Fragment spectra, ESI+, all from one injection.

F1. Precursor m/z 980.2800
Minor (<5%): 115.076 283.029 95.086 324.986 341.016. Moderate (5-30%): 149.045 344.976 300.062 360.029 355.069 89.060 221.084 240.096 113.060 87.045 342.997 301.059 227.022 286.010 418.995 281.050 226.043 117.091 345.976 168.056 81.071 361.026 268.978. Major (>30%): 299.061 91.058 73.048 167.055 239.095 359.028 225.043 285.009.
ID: Reads as siloxane background ion. Confidence 0.95. Elutes at 63.6 min.

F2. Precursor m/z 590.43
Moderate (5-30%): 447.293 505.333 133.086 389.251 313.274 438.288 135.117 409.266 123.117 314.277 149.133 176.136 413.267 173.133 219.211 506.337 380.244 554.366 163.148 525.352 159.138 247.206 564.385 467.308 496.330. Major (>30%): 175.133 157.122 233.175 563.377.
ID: Low-mass fragments fit 173.133 C13H17+, 149.133 C11H17+, 135.117 C10H15+, 123.117 C9H15+. Elutes at 63.6 min.

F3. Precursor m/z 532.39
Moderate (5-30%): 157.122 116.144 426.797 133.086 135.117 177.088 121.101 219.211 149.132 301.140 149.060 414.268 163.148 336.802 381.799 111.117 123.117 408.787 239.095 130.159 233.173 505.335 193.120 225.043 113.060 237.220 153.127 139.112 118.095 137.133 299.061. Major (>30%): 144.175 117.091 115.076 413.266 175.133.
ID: Low-mass fragments fit 163.148 C12H19+, 144.175 C9H22N+, 137.133 C10H17+, 135.117 C10H15+, 130.159 C8H20N+, 123.117 C9H15+, 121.101 C9H13+, 117.091 C6H13O2+, 116.144 C7H18N+, 115.076 C6H11O2+, 111.117 C8H15+. Elutes at 63.6 min.

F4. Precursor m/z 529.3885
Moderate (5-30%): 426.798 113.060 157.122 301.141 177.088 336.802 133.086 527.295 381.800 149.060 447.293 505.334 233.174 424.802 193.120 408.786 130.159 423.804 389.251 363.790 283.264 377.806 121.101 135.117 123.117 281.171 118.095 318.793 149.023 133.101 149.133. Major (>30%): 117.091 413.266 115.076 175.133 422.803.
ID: Low-mass fragments fit 149.133 C11H17+, 135.117 C10H15+, 130.159 C8H20N+, 123.117 C9H15+, 121.101 C9H13+, 117.091 C6H13O2+, 115.076 C6H11O2+, 113.060 C6H9O2+. Elutes at 63.6 min.

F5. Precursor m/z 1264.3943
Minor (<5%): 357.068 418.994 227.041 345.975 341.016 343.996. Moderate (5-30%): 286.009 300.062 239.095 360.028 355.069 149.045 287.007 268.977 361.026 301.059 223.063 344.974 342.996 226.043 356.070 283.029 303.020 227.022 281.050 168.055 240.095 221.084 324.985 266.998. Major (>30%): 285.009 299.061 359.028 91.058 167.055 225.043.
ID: Reads as siloxane background ion. Confidence 0.95. Elutes at 63.7 min.

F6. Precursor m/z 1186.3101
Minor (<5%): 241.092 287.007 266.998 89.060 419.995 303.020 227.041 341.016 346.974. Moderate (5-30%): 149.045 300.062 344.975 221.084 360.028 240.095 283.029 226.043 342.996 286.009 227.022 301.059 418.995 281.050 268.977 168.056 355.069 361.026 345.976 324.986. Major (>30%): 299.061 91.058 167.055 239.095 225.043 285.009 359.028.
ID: Reads as siloxane background ion. Confidence 0.95. Elutes at 63.7 min.

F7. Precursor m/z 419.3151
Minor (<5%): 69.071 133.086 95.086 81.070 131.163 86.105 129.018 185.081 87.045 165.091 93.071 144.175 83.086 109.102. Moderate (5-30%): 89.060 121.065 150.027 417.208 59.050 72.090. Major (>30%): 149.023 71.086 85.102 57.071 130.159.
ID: Low-mass fragments fit 130.159 C8H20N+, 121.065 C8H9O+, 89.060 C4H9O2+, 85.102 C6H13+, 71.086 C5H11+, 59.050 C3H7O+, 57.071 C4H9+. Elutes at 63.8 min.

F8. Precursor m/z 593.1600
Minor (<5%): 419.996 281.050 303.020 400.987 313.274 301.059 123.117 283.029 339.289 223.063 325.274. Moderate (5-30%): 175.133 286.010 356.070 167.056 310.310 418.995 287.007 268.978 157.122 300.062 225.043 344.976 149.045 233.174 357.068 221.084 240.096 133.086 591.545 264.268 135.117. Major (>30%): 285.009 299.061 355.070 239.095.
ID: Reads as siloxane background ion. Confidence 0.95. Elutes at 63.8 min.

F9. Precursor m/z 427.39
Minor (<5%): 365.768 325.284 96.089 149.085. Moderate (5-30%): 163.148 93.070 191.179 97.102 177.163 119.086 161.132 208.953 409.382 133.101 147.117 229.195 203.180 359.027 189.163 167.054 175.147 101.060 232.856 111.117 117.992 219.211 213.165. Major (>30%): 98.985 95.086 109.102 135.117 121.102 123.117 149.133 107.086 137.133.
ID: Low-mass fragments fit 149.133 C11H17+, 147.117 C11H15+, 137.133 C10H17+, 135.117 C10H15+, 123.117 C9H15+, 121.102 C9H13+, 119.086 C9H11+, 111.117 C8H15+, 109.102 C8H13+, 107.086 C8H11+, 101.060 C5H9O2+, 97.102 C7H13+, 95.086 C7H11+, 93.070 C7H9+. Elutes at 63.8 min.

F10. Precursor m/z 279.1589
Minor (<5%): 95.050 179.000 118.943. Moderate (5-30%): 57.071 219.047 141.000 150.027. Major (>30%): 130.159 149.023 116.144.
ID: Low-mass fragments fit 130.159 C8H20N+, 116.144 C7H18N+, 57.071 C4H9+. Elutes at 63.8 min.

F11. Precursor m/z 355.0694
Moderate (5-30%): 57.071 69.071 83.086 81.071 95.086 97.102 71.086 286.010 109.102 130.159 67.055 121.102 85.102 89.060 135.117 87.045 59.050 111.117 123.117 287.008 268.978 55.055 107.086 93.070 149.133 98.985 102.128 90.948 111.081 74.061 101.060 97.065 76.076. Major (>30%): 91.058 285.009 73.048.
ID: Low-mass fragments fit 149.133 C11H17+, 135.117 C10H15+, 130.159 C8H20N+, 123.117 C9H15+, 121.102 C9H13+, 111.117 C8H15+, 111.081 C7H11O+, 109.102 C8H13+, 107.086 C8H11+, 102.128 C6H16N+, 101.060 C5H9O2+, 97.102 C7H13+, 97.065 C6H9O+, 95.086 C7H11+, 93.070 C7H9+, 89.060 C4H9O2+, 87.045 C4H7O2+, 85.102 C6H13+, 83.086 C6H11+, 81.071 C6H9+, 76.076 C3H10NO+, 74.061 C3H8NO+, 71.086 C5H11+, 69.071 C5H9+, 67.055 C5H7+, 59.050 C3H7O+, 57.071 C4H9+, 55.055 C4H7+. Elutes at 63.8 min.

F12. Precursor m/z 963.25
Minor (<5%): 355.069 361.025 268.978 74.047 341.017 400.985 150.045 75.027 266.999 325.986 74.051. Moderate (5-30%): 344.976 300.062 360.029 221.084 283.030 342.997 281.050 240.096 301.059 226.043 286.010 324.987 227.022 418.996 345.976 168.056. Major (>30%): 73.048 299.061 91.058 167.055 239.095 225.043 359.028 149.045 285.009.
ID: Reads as siloxane background ion. Confidence 0.95. Elutes at 63.8 min.

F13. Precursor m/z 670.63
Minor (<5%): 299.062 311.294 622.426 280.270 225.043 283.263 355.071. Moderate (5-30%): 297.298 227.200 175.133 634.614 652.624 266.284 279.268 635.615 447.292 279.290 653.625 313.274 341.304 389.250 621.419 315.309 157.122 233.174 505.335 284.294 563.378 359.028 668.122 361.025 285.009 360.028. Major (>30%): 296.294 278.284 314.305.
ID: Unassigned. Elutes at 63.8 min.

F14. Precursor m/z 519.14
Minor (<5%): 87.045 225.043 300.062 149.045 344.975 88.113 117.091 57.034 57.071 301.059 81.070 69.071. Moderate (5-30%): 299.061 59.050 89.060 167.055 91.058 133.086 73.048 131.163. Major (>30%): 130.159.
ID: Low-mass fragments fit 130.159 C8H20N+, 89.060 C4H9O2+, 59.050 C3H7O+. Elutes at 63.9 min.

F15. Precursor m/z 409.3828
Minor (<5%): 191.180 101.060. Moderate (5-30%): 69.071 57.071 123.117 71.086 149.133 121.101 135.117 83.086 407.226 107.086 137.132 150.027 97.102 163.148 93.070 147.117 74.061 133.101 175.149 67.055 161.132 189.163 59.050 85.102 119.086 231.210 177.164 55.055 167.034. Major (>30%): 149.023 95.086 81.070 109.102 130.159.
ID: Low-mass fragments fit 163.148 C12H19+, 149.133 C11H17+, 137.132 C10H17+, 135.117 C10H15+, 130.159 C8H20N+, 123.117 C9H15+, 121.101 C9H13+, 119.086 C9H11+, 109.102 C8H13+, 107.086 C8H11+, 97.102 C7H13+, 95.086 C7H11+, 93.070 C7H9+, 85.102 C6H13+, 83.086 C6H11+, 81.070 C6H9+, 74.061 C3H8NO+, 71.086 C5H11+, 69.071 C5H9+, 67.055 C5H7+, 59.050 C3H7O+, 57.071 C4H9+, 55.055 C4H7+. Elutes at 63.9 min.

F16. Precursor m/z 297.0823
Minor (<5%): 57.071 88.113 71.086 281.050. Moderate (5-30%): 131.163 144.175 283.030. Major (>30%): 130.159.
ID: Unknown. Elutes at 63.9 min.

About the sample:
Species: Theonella swinhoei
Instrument: Q Exactive
Preparation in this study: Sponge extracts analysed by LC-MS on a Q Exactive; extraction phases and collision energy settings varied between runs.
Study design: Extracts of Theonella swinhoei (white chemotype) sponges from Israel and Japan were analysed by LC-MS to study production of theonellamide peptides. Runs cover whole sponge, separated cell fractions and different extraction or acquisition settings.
Data set: Theonella swinhoei (white chemotype)
